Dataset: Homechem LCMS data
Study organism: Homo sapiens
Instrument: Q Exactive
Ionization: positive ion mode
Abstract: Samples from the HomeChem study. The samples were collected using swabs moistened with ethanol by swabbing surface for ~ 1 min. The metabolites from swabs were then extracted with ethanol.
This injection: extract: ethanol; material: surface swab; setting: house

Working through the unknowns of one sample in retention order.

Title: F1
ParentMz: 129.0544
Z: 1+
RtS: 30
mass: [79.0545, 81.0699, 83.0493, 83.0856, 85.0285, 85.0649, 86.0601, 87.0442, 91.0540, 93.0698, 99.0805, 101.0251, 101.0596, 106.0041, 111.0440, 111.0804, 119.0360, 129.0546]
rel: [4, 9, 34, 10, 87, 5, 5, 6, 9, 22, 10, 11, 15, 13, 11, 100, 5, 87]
Composition C6H9O3+; not identified further.

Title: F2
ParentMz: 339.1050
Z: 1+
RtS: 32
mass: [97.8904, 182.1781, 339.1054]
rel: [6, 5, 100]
Composition C14H20NaO8+; not identified further. This ion alone may not settle the call.

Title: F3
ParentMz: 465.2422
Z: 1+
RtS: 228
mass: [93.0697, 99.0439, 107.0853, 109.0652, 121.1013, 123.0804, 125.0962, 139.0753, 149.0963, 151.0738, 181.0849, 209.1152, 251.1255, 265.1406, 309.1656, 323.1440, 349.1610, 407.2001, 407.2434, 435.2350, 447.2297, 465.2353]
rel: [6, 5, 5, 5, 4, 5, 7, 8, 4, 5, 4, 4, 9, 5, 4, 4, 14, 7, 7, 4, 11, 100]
Low-mass fragments fit 149.0963 C10H13O+, 125.0962 C8H13O+, 123.0804 C8H11O+, 121.1013 C9H13+, 109.0652 C7H9O+, 107.0853 C8H11+, 99.0439 C5H7O2+, 93.0697 C7H9+.

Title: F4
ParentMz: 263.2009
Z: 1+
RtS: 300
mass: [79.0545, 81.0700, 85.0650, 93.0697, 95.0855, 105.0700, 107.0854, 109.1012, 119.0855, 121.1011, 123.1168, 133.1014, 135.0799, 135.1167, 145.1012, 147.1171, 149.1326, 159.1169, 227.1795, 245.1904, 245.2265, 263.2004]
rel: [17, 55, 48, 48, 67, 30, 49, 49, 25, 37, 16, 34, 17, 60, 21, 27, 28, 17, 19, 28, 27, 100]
Best ion formula, uncertain: C17H27O2+. A better scan would help confirm this.
Fragment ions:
  m/z 79.0545 C6H7+
  m/z 81.0700 C6H9+
  m/z 85.0650 C5H9O+
  m/z 93.0697 C7H9+
  m/z 95.0855 C7H11+
  m/z 105.0700 C8H9+
  m/z 107.0854 C8H11+
  m/z 109.1012 C8H13+
  m/z 119.0855 C9H11+
  m/z 121.1011 C9H13+
  m/z 123.1168 C9H15+
  m/z 133.1014 C10H13+
  m/z 135.0799 C9H11O+
  m/z 135.1167 C10H15+
  m/z 145.1012 C11H13+
  m/z 147.1171 C11H15+
  m/z 149.1326 C11H17+
  m/z 159.1169 C12H15+
  m/z 227.1795 C17H23+
  m/z 245.1904 C17H25O+
  m/z 263.2004 precursor

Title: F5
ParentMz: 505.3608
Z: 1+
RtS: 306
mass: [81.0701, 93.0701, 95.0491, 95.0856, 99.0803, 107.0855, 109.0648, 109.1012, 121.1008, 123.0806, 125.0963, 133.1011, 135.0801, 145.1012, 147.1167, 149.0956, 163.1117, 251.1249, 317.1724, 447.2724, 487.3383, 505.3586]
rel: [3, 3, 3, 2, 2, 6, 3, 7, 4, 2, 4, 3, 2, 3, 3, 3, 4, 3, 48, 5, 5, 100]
Low-mass fragments fit 163.1117 C11H15O+, 147.1167 C11H15+, 145.1012 C11H13+, 133.1011 C10H13+, 125.0963 C8H13O+, 121.1008 C9H13+, 109.1012 C8H13+, 109.0648 C7H9O+, 107.0855 C8H11+, 95.0856 C7H11+, 95.0491 C6H7O+, 93.0701 C7H9+, 81.0701 C6H9+.

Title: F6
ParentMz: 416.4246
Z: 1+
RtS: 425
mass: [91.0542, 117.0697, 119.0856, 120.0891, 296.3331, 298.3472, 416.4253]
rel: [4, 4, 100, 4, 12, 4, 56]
Ranked ion formulas (unconfirmed): C29H54N+ (49% of fragment height). Assuming C29H54N+: assigned ions: 119.0856 C9H11+, 117.0697 C9H9+, 91.0542 C7H7+.
